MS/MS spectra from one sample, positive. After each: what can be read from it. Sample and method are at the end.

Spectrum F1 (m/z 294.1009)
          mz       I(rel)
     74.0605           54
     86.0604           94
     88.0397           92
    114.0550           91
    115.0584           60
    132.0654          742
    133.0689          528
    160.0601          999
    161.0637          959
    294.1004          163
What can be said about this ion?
Fragments with one fitting formula: 132.0654 C5H10NO3+, 114.0550 C5H8NO2+, 88.0397 C3H6NO2+, 86.0604 C4H8NO+, 74.0605 C3H8NO+. tR 23 s.

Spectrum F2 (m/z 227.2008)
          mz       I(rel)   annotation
     67.0550           99      C5H7+
     69.0705          140      C5H9+
     81.0705          228      C6H9+
     83.0861          150     C6H11+
     95.0860          477     C7H11+
    107.0859          137     C8H11+
    109.1014          451     C8H13+
    121.1013          165     C9H13+
    135.1165          203
    227.2003          999 C14H27O2+ precursor
What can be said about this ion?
C14H27O2+; most likely C14H26O2 as [M+H]+. No structure assigned. (p = 0.90). tR 297 s.
Chance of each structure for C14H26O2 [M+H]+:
- 6% oxacyclopentadecan-8-one, O=C1CCCCCCCOCCCCCC1
- 5% 14-hydroxytetradec-9-en-2-one, CC(=O)CCCCCCC=CCCCCO
- 4% tetradeca-5,9-diene-1,14-diol, OCCCCC=CCCC=CCCCCO
- 85% other

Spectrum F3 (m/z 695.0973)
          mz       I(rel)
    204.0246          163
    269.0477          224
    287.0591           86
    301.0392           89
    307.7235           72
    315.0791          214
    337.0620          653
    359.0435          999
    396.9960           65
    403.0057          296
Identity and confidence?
Tentative formulas, best first: C21H30N4NaO17P2+, score 0.09. tR 21 s.

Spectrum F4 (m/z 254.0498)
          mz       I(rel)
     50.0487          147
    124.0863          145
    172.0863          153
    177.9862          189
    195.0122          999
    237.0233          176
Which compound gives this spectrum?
Precursor loses NH3 to 237.0233. tR 439 s.

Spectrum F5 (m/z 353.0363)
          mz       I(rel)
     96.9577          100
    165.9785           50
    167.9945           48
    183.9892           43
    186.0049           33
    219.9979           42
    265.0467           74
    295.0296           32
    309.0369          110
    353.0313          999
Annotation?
Reads as metal adduct ion. (p = 0.65). tR 19 s.

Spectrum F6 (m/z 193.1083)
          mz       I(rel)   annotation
     61.0470           45
     64.9106           46
     68.9512           46
     76.9131          113
     77.8894           55
    161.0821          999 C8H9N4+ (CH4O lost)
    179.0924          107 C8H11N4O+ (CH2 lost)
    193.1085          138 C9H13N4O+ precursor
Identity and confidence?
Best ion formula, uncertain: C9H13N4O+. (p = 0.66). tR 3 s.

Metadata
Organism: Homo sapiens
Mass spectrometer: Q Exactive
Study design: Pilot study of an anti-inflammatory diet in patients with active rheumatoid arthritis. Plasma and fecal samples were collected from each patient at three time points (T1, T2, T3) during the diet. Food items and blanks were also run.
Material: blood plasma
Time: visit T3
Extract: methanol-water (1:1)
Method: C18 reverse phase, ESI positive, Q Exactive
Treatment: anti-inflammatory diet
Clinical group: rheumatoid arthritis
Dataset: Pilot Anti-inflammatory Diet in Rheumatoid Arthritis Patients with Active Disease
